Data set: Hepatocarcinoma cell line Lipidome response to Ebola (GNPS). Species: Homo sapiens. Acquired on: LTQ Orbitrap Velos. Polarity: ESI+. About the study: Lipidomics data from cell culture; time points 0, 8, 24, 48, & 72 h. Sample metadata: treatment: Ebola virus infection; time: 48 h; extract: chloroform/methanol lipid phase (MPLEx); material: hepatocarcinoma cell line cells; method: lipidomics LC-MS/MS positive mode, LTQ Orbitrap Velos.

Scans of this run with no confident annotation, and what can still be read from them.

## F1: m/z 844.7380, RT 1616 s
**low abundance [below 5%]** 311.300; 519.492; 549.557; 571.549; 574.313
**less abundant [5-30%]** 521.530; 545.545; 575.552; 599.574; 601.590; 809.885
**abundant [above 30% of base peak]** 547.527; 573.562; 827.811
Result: Tentative composition C53H98NO6+. A better scan would help confirm this.

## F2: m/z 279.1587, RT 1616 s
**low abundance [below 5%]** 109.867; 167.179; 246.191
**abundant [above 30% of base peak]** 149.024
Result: C16H23O4+; most likely C16H22O4 as [M+H]+. No structure assigned. Likely class: Benzene and substituted derivatives.
Fragment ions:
- 149.024 = C8H5O3+ (loss of C8H18O)
Structure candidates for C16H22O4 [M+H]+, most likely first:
- Dibutyl phthalate, CCCCOC(=O)c1ccccc1C(=O)OCCCC: 27%
- Diisobutyl phthalate, CC(C)COC(=O)c1ccccc1C(=O)OCC(C)C: 5%
- Octyl hydrogen phthalate, CCCCCCCCOC(=O)c1ccccc1C(=O)O: 5%
- something else: 63%

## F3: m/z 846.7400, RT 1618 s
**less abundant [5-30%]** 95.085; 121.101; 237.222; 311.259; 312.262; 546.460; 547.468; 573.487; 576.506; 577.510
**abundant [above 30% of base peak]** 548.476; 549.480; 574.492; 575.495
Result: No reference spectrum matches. Formula: undetermined. Fragments with one fitting formula: 121.101 C9H13+, 95.085 C7H11+.

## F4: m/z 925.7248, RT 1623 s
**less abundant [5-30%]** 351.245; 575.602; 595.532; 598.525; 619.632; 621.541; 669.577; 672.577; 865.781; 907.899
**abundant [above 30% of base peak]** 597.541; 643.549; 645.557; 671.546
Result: Ion formula C59H98NaO6+; adduct and structure open. A better scan would help confirm this.

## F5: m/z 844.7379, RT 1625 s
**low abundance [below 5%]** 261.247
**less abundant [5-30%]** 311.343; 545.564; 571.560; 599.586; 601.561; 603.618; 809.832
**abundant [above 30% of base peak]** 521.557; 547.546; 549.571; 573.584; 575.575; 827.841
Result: Tentative composition C53H98NO6+.

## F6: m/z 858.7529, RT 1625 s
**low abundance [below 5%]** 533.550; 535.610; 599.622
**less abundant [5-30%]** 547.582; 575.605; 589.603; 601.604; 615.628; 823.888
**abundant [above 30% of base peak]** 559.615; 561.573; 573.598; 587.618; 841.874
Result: Tentative composition C54H100NO6+.

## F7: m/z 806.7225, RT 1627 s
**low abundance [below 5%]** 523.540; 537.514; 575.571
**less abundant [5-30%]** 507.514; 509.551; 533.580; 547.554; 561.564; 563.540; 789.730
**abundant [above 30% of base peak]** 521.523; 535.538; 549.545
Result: Tentative composition C50H96NO6+. Some main peaks are unassigned, so the spectrum may be mixed.

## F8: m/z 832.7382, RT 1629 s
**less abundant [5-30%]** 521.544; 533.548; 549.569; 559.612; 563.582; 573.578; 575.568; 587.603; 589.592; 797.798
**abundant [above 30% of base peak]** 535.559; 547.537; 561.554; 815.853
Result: Tentative composition C52H98NO6+. Some main peaks are unassigned, so the spectrum may be mixed.

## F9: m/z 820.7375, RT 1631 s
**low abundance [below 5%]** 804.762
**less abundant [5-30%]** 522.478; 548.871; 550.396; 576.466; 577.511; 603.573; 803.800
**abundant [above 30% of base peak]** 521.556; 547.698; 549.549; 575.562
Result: Tentative composition C51H98NO6+. A better scan would help confirm this.

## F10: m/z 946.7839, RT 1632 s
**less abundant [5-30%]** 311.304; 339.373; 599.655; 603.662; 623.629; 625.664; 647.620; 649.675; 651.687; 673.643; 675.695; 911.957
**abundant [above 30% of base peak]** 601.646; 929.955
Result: Tentative composition C61H104NO6+.

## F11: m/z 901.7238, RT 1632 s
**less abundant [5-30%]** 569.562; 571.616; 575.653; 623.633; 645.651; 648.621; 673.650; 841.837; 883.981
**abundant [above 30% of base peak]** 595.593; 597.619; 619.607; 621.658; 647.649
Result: Tentative composition C57H98NaO6+.
Fragment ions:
- 597.619 = C39H81O3+
- 623.633 = C41H83O3+
- 645.651 = C42H86NaO2+
- 673.650 = C45H85O3+

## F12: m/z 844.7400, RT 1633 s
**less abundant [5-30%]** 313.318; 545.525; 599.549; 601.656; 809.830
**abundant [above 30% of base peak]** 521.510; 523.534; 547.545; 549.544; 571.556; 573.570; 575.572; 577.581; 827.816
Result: Tentative composition C53H98NO6+. A better scan would help confirm this.

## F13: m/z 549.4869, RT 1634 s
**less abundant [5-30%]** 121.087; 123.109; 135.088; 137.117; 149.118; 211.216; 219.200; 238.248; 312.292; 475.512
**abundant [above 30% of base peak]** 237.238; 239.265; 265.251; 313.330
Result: Tentative composition C35H65O4+. A better scan would help confirm this.

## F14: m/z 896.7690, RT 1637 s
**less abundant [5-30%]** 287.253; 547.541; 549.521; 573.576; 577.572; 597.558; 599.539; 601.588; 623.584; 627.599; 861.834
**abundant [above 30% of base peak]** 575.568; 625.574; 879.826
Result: Tentative composition C57H102NO6+.

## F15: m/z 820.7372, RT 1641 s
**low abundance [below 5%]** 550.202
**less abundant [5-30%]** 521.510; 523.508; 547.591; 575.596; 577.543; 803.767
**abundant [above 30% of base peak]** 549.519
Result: Ion formula C51H98NO6+; adduct and structure open. A better scan would help confirm this. Some main peaks are unassigned, so the spectrum may be mixed.
